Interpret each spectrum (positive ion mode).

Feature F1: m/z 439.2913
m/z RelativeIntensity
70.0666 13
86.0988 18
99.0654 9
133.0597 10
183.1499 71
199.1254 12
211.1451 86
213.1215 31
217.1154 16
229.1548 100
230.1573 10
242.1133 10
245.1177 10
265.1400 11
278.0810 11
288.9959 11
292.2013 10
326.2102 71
Ion formula probably C22H39N4O5+. Retention time: 2.4 min.
Possible structures for C22H38N4O5 [M+H]+ (probability): CC(C)CC(N)C(=O)N1CCCC1C(=O)N1CCCC1C(=O)NC(CC(C)C)C(=O)O (0.06) | CCC(C)C(NC(=O)C1CCCN1C(=O)C1CCCN1C(=O)C(N)CC(C)C)C(=O)O (in silico) (0.04) | CCC(C)C(N)C(=O)N1CCCC1C(=O)N1CCCC1C(=O)NC(C(=O)O)C(C)CC (in silico) (0.03) | not listed (0.87)

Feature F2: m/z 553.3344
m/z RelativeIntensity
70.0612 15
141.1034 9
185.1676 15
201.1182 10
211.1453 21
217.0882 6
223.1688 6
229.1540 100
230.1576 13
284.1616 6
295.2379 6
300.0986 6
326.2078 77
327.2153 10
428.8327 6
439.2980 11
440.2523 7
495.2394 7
Tentatively CCC(C)C(NC(=O)C(N)CC(N)=O)C(=O)N1CCCC1C(=O)N1CCCC1C(=O)NC(CC(C)C)C(=O)O or a related isomer (C26H44N6O7, [M+H]+). This scan alone may not settle the call. Retention time: 2.6 min.
Possible structures for C26H44N6O7 [M+H]+ (probability): CCC(C)C(NC(=O)C(N)CC(N)=O)C(=O)N1CCCC1C(=O)N1CCCC1C(=O)NC(CC(C)C)C(=O)O (0.28) | CCC(C)C(NC(=O)C1CCCN1C(=O)C1CCCN1C(=O)C(NC(=O)C(N)CC(N)=O)C(C)CC)C(=O)O (in silico) (0.08) | not listed (0.64)

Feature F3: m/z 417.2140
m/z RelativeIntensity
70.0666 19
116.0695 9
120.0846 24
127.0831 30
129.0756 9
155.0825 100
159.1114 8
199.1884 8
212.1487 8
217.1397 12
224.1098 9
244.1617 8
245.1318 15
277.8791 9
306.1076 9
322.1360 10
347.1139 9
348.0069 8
Ion formula probably C21H29N4O5+. This scan alone may not settle the call. Retention time: 2.4 min.
Possible structures for C21H28N4O5 [M+H]+ (probability): NC(Cc1ccccc1)C(=O)N1CCCC1C(=O)NCC(=O)N1CCCC1C(=O)O (0.23) | NCC(=O)N1CCCC1C(=O)NC(Cc1ccccc1)C(=O)N1CCCC1C(=O)O (in silico) (0.05) | not listed (0.72)

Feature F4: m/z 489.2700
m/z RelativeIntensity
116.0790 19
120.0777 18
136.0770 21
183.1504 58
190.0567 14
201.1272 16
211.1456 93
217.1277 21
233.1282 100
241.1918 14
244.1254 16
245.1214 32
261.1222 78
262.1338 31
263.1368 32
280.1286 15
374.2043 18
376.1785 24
Tentatively CC(C)CC(N)C(=O)N1CCCC1C(=O)NC(Cc1ccc(O)cc1)C(=O)N1CCCC1C(=O)O or a related isomer (C25H36N4O6, [M+H]+). This scan alone may not settle the call. Retention time: 2.4 min.
Possible structures for C25H36N4O6 [M+H]+ (probability): CC(C)CC(N)C(=O)N1CCCC1C(=O)NC(Cc1ccc(O)cc1)C(=O)N1CCCC1C(=O)O (0.27) | CCC(C)C(N)C(=O)N1CCCC1C(=O)NC(Cc1ccc(O)cc1)C(=O)N1CCCC1C(=O)O (in silico) (0.04) | not listed (0.69)

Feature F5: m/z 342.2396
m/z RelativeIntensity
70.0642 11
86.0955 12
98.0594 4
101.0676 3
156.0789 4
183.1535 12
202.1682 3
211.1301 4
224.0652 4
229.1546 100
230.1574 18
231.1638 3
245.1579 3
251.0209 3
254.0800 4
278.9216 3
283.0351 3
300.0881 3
Tentatively diprotin A, CCC(C)C(N)C(=O)N1CCCC1C(=O)NC(C(=O)O)C(C)CC or a related isomer (C17H31N3O4, [M+H]+). Retention time: 2.4 min.
Possible structures for C17H31N3O4 [M+H]+ (probability): diprotin A, CCC(C)C(N)C(=O)N1CCCC1C(=O)NC(C(=O)O)C(C)CC (0.32) | Ile-Pro-Leu, CCC(C)C(N)C(=O)N1CCCC1C(=O)NC(CC(C)C)C(=O)O (0.03) | Leu-Pro-Ile, CCC(C)C(NC(=O)C1CCCN1C(=O)C(N)CC(C)C)C(=O)O (0.03) | CCC(C)C(N)C(=O)N1CCCC1C(=O)NC(C(=O)OC)C(C)C (in silico) (0.03) | not listed (0.59)

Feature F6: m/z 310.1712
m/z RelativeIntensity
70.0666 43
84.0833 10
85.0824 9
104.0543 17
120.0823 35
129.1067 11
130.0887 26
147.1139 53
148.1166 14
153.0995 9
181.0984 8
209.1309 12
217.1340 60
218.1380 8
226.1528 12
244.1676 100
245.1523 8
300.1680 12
Ion formula probably C19H21FN3+. This scan alone may not settle the call. Some main peaks are unassigned, so the spectrum may be mixed. Retention time: 2.4 min.

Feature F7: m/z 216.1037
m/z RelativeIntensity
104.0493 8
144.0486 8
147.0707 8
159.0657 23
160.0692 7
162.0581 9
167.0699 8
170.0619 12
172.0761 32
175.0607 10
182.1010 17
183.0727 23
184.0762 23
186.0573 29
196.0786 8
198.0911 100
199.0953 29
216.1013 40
Losses from the precursor: H2O to 198.0911, CH4O to 184.0762, C2H6O to 170.0619. Ion C13H14NO2+, likely [M+H]+ of C13H13NO2; structure open. Retention time: 2.9 min.

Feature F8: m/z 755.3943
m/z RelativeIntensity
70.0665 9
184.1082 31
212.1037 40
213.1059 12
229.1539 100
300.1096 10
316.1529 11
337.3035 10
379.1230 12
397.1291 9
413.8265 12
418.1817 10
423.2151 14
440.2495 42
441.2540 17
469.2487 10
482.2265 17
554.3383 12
Ion C33H55N8O12+, likely [M+H]+ of C33H54N8O12; structure open. This scan alone may not settle the call. Retention time: 2.6 min.

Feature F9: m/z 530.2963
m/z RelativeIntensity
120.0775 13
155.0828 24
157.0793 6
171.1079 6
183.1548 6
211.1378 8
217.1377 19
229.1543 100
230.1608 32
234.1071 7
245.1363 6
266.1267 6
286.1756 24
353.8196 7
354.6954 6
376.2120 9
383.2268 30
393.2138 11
Ion C27H40N5O6+, likely [M+H]+ of C27H39N5O6; structure open. This scan alone may not settle the call. Retention time: 2.6 min.
Possible structures for C27H39N5O6 [M+H]+ (probability): CCC(C)C(NC(=O)C1CCCN1C(=O)CNC(=O)C1CCCN1C(=O)C(N)Cc1ccccc1)C(=O)O (0.26) | CC(C)CC(NC(=O)C1CCCN1C(=O)CNC(=O)C1CCCN1C(=O)C(N)Cc1ccccc1)C(=O)O (in silico) (0.06) | CCC(C)C(NC(=O)C1CCCN1C(=O)C(Cc1ccccc1)NC(=O)C1CCCN1C(=O)CN)C(=O)O (0.03) | not listed (0.65)

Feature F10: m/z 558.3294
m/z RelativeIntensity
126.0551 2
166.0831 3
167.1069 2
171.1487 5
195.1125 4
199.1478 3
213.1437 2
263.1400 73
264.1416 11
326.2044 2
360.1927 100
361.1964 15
[M+H]+ of C29H43N5O6; probably CC(C)C(N)C(=O)NC(C(=O)N1CCCC1C(=O)N1CCCC1C(=O)NC(Cc1ccccc1)C(=O)O)C(C)C or a near isomer. Likely class: Polypeptides. Retention time: 2.7 min.
Possible structures for C29H43N5O6 [M+H]+ (probability): CC(C)C(N)C(=O)NC(C(=O)N1CCCC1C(=O)N1CCCC1C(=O)NC(Cc1ccccc1)C(=O)O)C(C)C (0.77) | not listed (0.23)

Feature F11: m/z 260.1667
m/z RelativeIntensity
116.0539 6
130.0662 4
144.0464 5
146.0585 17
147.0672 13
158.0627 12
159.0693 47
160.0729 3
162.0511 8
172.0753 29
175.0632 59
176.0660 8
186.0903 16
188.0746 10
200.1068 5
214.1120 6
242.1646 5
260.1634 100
Likely calcium adduct ion: CaC15H26N+. Retention time: 3.1 min.

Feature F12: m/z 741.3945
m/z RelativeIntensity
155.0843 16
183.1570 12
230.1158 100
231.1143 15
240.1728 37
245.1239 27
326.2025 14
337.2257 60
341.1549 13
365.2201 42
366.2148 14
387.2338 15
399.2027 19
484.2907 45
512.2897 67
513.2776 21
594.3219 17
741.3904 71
Tentatively CCC(C)C(NC(=O)C1CCCN1C(=O)CNC(=O)C1CCCN1C(=O)C(N)Cc1ccccc1)C(=O)N1CCCC1C(=O)NC(CC(N)=O)C(=O)O or a related isomer (C36H52N8O9, [M+H]+). Retention time: 2.7 min.
Possible structures for C36H52N8O9 [M+H]+ (probability): CCC(C)C(NC(=O)C1CCCN1C(=O)CNC(=O)C1CCCN1C(=O)C(N)Cc1ccccc1)C(=O)N1CCCC1C(=O)NC(CC(N)=O)C(=O)O (0.57) | CC(C)CC(NC(=O)C1CCCN1C(=O)CNC(=O)C1CCCN1C(=O)C(N)Cc1ccccc1)C(=O)N1CCCC1C(=O)NC(CC(N)=O)C(=O)O (in silico) (0.03) | not listed (0.40)

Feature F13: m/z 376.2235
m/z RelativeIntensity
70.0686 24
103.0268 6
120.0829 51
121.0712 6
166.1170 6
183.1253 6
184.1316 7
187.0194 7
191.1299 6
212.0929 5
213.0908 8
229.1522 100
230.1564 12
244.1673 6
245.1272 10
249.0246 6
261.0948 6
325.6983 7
Ion formula probably C20H30N3O4+. Retention time: 2.7 min.
Possible structures for C20H29N3O4 [M+H]+ (probability): Phe-Pro-Ile, CCC(C)C(NC(=O)C1CCCN1C(=O)C(N)Cc1ccccc1)C(=O)O (0.32) | CC(C)C(NC(=O)C1CCN(C(=O)C(N)Cc2ccccc2)CC1)C(=O)O (0.04) | not listed (0.64)

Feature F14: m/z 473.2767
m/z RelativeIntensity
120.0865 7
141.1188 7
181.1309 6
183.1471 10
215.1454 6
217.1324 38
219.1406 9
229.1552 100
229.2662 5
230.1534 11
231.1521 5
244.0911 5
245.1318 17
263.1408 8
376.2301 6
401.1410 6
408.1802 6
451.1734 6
Ion C25H37N4O5+, likely [M+H]+ of C25H36N4O5; structure open. This scan alone may not settle the call. Retention time: 2.8 min.
Possible structures for C25H36N4O5 [M+H]+ (probability): CCC(C)C(NC(=O)C1CCCN1C(=O)C(Cc1ccccc1)NC(=O)C1CCCN1)C(=O)O (in silico) (0.15) | CC(C)CC(NC(=O)C1CCCN1C(=O)C(Cc1ccccc1)NC(=O)C1CCCN1)C(=O)O (in silico) (0.03) | not listed (0.82)

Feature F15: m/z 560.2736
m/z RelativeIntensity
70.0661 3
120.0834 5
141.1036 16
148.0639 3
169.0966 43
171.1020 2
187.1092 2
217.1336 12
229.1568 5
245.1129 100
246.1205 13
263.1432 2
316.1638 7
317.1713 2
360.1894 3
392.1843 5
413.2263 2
[M+H]+ of C27H37N5O8; probably CC(N)C(=O)N1CCCC1C(=O)NC(Cc1ccccc1)C(=O)N1CCCC1C(=O)NC(CCC(=O)O)C(=O)O or a near isomer. Retention time: 2.4 min.
Possible structures for C27H37N5O8 [M+H]+ (probability): CC(N)C(=O)N1CCCC1C(=O)NC(Cc1ccccc1)C(=O)N1CCCC1C(=O)NC(CCC(=O)O)C(=O)O (0.74) | not listed (0.26)

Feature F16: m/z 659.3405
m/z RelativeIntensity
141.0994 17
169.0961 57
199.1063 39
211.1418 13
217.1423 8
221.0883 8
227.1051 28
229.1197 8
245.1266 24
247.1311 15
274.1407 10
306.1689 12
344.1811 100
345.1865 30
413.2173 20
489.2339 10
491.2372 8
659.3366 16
Ion formula probably C32H47N6O9+. Retention time: 2.6 min.
Possible structures for C32H46N6O9 [M+H]+ (probability): CC(NC(=O)C1CCCN1)C(=O)NC(Cc1ccccc1)C(=O)N1CCCC1C(=O)NC(CCCCNC(=O)CCC(=O)O)C(=O)O (in silico) (0.11) | CC(NC(=O)C(N)C(C)C)C(=O)N1CCCC1C(=O)NC(Cc1ccccc1)C(=O)N1CCCC1C(=O)NC(CCC(=O)O)C(=O)O (0.05) | not listed (0.84)

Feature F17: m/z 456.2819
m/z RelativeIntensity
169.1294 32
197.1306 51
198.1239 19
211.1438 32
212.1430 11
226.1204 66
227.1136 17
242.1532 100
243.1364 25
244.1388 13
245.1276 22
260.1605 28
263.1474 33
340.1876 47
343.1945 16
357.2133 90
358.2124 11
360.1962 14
Ion C21H38N5O6+, likely [M+H]+ of C21H37N5O6; structure open. This scan alone may not settle the call. Retention time: 2.4 min.
Possible structures for C21H37N5O6 [M+H]+ (probability): CC(C)CC(NC(=O)C(CCC(N)=O)NC(=O)C1CCCN1C(=O)C(N)C(C)C)C(=O)O (in silico) (0.06) | CCC(C)C(NC(=O)C(CCC(N)=O)NC(=O)C1CCCN1C(=O)C(N)C(C)C)C(=O)O (in silico) (0.04) | not listed (0.90)

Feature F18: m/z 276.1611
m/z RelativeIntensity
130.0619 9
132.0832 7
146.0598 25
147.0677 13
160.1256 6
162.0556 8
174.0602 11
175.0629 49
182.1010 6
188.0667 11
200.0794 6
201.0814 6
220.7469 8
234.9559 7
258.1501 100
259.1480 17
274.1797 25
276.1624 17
Losses from the precursor: H2O to 258.1501. Ion formula probably C16H22NO3+. Retention time: 3.4 min.
Possible structures for C16H21NO3 [M+H]+ (probability): CCCC(O)CCCc1nc2ccccc2c(O)c1O (in silico) (0.11) | 2-(3-ethyl-2-hydroxypentyl)-4H-isoquinoline-1,3-dione, CCC(CC)C(O)CN1C(=O)Cc2ccccc2C1=O (0.08) | not listed (0.81)

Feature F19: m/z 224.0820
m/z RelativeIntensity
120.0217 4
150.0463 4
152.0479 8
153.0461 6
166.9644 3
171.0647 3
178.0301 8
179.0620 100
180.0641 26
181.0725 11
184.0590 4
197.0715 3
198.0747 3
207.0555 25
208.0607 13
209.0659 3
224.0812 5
Losses from the precursor: NH3 to 207.0555. Ion C13H10N3O+, likely [M+H]+ of C13H9N3O; structure open. Retention time: 3.1 min.
Possible structures for C13H9N3O [M+H]+ (probability): phenazine-1-carboxamide, NC(=O)c1cccc2nc3ccccc3nc12 (0.44) | not listed (0.56)

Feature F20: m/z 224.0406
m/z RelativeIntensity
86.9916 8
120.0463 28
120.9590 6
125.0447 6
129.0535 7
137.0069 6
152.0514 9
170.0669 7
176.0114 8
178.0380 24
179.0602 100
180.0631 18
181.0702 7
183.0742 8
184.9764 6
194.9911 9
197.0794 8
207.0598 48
Ion formula probably C10H10NO3S+. This scan alone may not settle the call. Some main peaks are unassigned, so the spectrum may be mixed. Retention time: 3.3 min.

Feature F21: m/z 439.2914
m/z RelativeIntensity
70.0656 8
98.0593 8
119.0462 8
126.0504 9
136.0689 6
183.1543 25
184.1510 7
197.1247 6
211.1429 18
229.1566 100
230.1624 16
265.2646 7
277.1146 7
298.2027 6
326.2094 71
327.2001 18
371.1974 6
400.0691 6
Ion formula probably C22H39N4O5+. Retention time: 2.8 min.
Possible structures for C22H38N4O5 [M+H]+ (probability): CC(C)CC(N)C(=O)N1CCCC1C(=O)N1CCCC1C(=O)NC(CC(C)C)C(=O)O (0.06) | CCC(C)C(N)C(=O)N1CCCC1C(=O)N1CCCC1C(=O)NC(C(=O)O)C(C)CC (in silico) (0.05) | not listed (0.89)

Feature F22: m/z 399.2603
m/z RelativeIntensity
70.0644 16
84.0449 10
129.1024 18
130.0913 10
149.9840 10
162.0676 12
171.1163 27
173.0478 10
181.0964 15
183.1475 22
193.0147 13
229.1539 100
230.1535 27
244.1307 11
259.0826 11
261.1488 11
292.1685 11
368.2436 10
Ion C19H35N4O5+, likely [M+H]+ of C19H34N4O5; structure open. This scan alone may not settle the call. Retention time: 2.3 min.
Possible structures for C19H34N4O5 [M+H]+ (probability): CCC(C)C(NC(=O)C1CCCN1C(=O)C(NC(=O)C(C)N)C(C)C)C(=O)O (0.17) | not listed (0.83)

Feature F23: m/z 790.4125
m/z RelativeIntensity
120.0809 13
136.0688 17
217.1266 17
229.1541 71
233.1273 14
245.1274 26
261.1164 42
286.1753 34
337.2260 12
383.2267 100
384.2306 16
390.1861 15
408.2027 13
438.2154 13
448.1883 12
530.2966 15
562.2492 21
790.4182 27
Ion C41H56N7O9+, likely [M+H]+ of C41H55N7O9; structure open. Retention time: 3.0 min.
Possible structures for C41H55N7O9 [M+H]+ (probability): CCC(C)C(NC(=O)C1CCCN1C(=O)CNC(=O)C1CCCN1C(=O)C(Cc1ccccc1)NC(=O)C1CCCN1C(=O)C(N)Cc1ccc(O)cc1)C(=O)O (0.48) | CCC(C)C(NC(=O)C1CCCN1C(=O)C(Cc1ccccc1)NC(=O)C1CCCN1C(=O)CNC(=O)C1CCCN1C(=O)C(N)Cc1ccc(O)cc1)C(=O)O (0.09) | not listed (0.43)

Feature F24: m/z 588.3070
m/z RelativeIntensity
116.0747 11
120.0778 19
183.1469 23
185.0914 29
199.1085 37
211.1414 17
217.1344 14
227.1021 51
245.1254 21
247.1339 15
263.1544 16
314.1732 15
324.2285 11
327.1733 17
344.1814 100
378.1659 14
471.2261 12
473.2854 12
Ion C29H42N5O8+, likely [M+H]+ of C29H41N5O8; structure open. This scan alone may not settle the call. Retention time: 2.7 min.

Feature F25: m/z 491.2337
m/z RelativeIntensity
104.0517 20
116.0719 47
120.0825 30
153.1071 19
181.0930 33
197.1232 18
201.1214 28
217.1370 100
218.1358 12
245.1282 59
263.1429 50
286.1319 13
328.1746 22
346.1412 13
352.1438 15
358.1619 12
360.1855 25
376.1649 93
Ion formula probably C24H35N4O5S+. Retention time: 2.7 min.
Possible structures for C24H34N4O5S [M+H]+ (probability): CSCCC(N)C(=O)N1CCCC1C(=O)NC(Cc1ccccc1)C(=O)N1CCCC1C(=O)O (in silico) (0.05) | CSCCC(NC(=O)C1CCCN1C(=O)C(N)Cc1ccccc1)C(=O)N1CCCC1C(=O)O (in silico) (0.03) | CSCCC(NC(=O)C(Cc1ccccc1)NC(=O)C1CCCN1)C(=O)N1CCCC1C(=O)O (in silico) (0.03) | not listed (0.89)

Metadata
Organism or sample type: Pseudomonas aeruginosa
Acquired on: microTOF LC
Sample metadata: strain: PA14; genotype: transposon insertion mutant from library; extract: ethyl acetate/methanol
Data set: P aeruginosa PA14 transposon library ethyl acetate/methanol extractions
